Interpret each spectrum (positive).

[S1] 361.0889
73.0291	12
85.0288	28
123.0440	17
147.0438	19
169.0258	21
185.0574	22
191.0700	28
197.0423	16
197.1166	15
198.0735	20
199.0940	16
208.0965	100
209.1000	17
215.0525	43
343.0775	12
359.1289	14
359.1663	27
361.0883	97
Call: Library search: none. Formula: undetermined. Neutral losses: C6H8O6 to 185.0574. Low-mass fragments fit 123.0440 C7H7O2+, 85.0288 C4H5O2+. tR 93 s.

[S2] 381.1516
143.0190	4	C2H7O7+
155.0190	3	C3H7O7+
173.0300	3	C3H9O8+
185.0279	3
203.0317	40	C9H8NaO4+ loss of C8H18O4
203.0527	20	C6H12NaO6+ loss of C11H14O2
219.0467	3
219.0806	5
220.0842	3
237.0605	7	C8H13O8+ loss of C9H13Na
251.1062	11
252.1087	4
263.0617	3
281.0503	6
282.1484	10
283.1519	6	C13H24NaO5+ loss of C4H2O3
379.0957	3
381.1519	100	C17H26NaO8+ precursor
Call: Best ion formula, uncertain: C17H26NaO8+. tR 94 s.

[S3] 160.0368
82.0142	7
100.0246	6
101.0086	4
113.0085	4
113.9638	3
114.0401	8
115.0241	4
116.0471	100	C6H7NNa+ loss of CO2
117.0505	7
119.0189	3
131.0189	6
132.0807	7
133.0345	13
143.0186	3
145.0346	4
147.0500	3
158.0962	3
160.0368	20	C7H7NNaO2+ precursor
Call: C7H7NNaO2+; most likely C7H7NO2 as [M+Na]+. No structure assigned. This scan alone may not settle the call. tR 93 s.
Chance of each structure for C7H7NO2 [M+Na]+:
  0.11 2-Pyridylacetic acid, O=C(O)Cc1ccccn1
  0.05 6-methylpyridine-2-carboxylic acid, Cc1cccc(C(=O)O)n1
  0.84 not listed

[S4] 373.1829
85.0289	2	C4H5O2+
107.0494	2	C7H7O+
123.0440	3	C7H7O2+
164.0701	2
175.1483	2	C13H19+ loss of C3H11NaO8
177.0544	2	C10H9O3+ loss of C6H21NaO5
193.1199	3	C10H18NaO2+ loss of C6H12O6
201.0368	3	C6H10NaO6+ loss of C10H20O2
203.0527	10	C6H12NaO6+ loss of C10H18O2
204.1018	2
206.0557	2
210.0496	4
212.0898	5
222.1117	4
239.0399	2
329.1569	2	C14H26NaO7+ loss of C2H4O
371.1674	19
373.1831	100	C16H30NaO8+ precursor
Call: Best ion formula, uncertain: C16H30NaO8+. tR 94 s.

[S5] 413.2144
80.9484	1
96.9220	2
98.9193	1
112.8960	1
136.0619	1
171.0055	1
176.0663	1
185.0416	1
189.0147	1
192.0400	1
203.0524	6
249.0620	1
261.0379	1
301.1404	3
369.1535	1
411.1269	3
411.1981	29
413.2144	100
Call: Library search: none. Formula: undetermined. tR 90 s.

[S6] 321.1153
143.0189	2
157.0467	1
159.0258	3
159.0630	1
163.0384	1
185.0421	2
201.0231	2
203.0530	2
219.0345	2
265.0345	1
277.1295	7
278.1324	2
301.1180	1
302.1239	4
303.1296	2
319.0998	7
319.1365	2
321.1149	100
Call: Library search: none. Formula: undetermined. Neutral losses: C6H10O5 to 159.0630. tR 89 s.

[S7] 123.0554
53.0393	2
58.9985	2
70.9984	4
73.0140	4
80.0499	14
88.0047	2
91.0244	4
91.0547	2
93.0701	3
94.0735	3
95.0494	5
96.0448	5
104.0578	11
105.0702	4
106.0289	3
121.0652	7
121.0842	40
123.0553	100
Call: Ion formula C6H7N2O+; adduct and structure open. This scan alone may not settle the call. tR 89 s.

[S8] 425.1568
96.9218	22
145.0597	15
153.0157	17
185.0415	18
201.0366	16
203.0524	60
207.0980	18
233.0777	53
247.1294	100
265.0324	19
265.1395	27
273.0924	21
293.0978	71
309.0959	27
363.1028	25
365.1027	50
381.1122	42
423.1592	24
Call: Best ion formula, uncertain: C22H26NaO7+. tR 91 s.

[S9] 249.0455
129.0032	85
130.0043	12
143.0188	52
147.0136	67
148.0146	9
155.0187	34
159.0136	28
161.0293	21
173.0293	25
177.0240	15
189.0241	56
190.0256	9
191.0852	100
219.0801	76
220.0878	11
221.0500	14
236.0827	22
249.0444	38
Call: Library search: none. Formula: undetermined. Neutral losses: CO to 221.0500, C2H4O2 to 189.0241. tR 95 s.

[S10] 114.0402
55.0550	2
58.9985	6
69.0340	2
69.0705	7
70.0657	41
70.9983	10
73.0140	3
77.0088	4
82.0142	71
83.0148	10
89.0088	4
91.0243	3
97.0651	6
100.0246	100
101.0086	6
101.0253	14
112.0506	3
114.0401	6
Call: Probably not a sample metabolite as such: magnesium adduct ion, MgC3H8NO2+. tR 92 s.

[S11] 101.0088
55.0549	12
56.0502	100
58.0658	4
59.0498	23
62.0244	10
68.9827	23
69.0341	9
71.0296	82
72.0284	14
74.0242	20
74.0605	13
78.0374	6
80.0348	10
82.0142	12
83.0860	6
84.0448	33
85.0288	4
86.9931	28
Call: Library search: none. Formula: undetermined. Neutral losses: CH4O to 68.9827. tR 91 s.

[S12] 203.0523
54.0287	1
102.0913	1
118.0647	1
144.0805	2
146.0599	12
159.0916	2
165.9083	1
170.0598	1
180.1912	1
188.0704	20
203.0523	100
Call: Best ion formula, uncertain: C6H12NaO6+. May be an in-source fragment. tR 90 s.

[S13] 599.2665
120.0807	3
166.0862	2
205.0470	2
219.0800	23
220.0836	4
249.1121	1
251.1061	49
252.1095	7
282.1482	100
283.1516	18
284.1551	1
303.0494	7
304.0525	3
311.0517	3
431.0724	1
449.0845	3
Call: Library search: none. Formula: undetermined. tR 89 s.

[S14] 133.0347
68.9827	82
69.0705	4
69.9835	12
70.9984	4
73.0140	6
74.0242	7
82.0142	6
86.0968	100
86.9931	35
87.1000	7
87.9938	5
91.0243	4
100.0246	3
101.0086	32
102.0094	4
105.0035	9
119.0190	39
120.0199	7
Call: Probably not a sample metabolite as such: magnesium adduct ion, MgC3H9O4+. tR 93 s.

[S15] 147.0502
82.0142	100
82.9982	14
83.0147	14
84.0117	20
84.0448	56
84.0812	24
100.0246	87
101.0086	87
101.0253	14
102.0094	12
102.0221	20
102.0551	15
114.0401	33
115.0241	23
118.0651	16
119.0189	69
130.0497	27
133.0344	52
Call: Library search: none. Formula: undetermined. Neutral losses: C2H4 to 119.0189, CH4O to 115.0241, C2H6O to 101.0086. tR 93 s.

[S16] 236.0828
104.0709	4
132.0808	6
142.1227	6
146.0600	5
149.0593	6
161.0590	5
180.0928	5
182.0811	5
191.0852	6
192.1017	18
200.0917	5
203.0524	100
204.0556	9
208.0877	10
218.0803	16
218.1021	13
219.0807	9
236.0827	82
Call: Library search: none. Formula: undetermined. Neutral losses: CO to 208.0877. Low-mass fragments fit 132.0808 C9H10N+. tR 91 s.

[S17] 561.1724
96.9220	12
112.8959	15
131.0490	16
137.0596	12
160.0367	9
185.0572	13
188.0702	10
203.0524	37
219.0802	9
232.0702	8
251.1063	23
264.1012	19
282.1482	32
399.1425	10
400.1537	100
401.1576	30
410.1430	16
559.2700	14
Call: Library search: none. Formula: undetermined. tR 91 s.

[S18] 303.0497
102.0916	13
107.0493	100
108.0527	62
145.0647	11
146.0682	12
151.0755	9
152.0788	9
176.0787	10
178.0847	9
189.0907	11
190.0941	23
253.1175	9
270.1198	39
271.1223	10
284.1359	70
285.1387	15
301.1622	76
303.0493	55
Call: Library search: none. Formula: undetermined. Low-mass fragments fit 107.0493 C7H7O+, 102.0916 C5H12NO+. tR 91 s.

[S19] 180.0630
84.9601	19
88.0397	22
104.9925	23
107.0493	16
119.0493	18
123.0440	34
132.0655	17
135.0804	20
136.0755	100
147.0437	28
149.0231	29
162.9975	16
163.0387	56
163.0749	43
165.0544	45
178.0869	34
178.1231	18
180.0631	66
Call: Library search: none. Formula: undetermined. Low-mass fragments fit 132.0655 C5H10NO3+, 88.0397 C3H6NO2+. tR 87 s.

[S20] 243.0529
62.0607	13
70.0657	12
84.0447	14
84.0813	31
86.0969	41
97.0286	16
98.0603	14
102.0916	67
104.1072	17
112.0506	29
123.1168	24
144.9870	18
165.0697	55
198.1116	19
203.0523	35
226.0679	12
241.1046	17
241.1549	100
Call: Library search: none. Formula: undetermined. Low-mass fragments fit 112.0506 C4H6N3O+, 98.0603 C5H8NO+, 97.0286 C5H5O2+, 84.0813 C5H10N+, 84.0447 C4H6NO+, 70.0657 C4H8N+. tR 90 s.

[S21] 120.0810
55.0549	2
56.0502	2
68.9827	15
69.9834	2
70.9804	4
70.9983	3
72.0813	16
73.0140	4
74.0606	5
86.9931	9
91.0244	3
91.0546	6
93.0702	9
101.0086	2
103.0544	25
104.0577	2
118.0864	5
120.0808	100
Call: Best ion formula, uncertain: C8H10N+. tR 93 s.

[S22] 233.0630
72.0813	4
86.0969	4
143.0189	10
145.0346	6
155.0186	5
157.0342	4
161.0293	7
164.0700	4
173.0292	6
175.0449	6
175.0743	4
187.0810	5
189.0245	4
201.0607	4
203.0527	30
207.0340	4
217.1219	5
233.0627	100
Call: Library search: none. Formula: undetermined. Neutral losses: CH2O to 203.0527. tR 95 s.

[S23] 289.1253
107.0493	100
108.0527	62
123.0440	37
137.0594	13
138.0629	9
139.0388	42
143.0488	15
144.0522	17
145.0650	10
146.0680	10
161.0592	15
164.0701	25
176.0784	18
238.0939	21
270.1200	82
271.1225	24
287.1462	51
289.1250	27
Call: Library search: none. Formula: undetermined. Low-mass fragments fit 123.0440 C7H7O2+, 107.0493 C7H7O+. tR 90 s.

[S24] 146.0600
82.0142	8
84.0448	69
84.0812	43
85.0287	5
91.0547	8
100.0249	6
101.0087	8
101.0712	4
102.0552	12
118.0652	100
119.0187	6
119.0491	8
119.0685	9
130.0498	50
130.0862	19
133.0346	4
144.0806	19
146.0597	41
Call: Best ion formula, uncertain: C9H8NO+. May be an in-source fragment. tR 88 s.

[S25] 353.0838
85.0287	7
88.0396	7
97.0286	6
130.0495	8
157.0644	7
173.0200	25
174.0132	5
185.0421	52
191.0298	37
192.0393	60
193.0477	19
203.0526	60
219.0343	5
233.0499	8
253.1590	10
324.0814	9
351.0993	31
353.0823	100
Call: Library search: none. Formula: undetermined. Neutral losses: C6H12O6 to 173.0200. Low-mass fragments fit 130.0495 C5H8NO3+, 97.0286 C5H5O2+, 88.0396 C3H6NO2+, 85.0287 C4H5O2+. tR 91 s.

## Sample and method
Source: Nelumbo nucifera
Acquired on: Q Exactive
Study design: Lotus leaf (Nelumbinis Folium) was analysed by LC-MS/MS for a GNPS molecular networking workshop.
Run details: method: Q Exactive; material: leaf
Project: Workshop molecular network
Tags: Lotus leaf (Nelumbinis Folium), GNPS
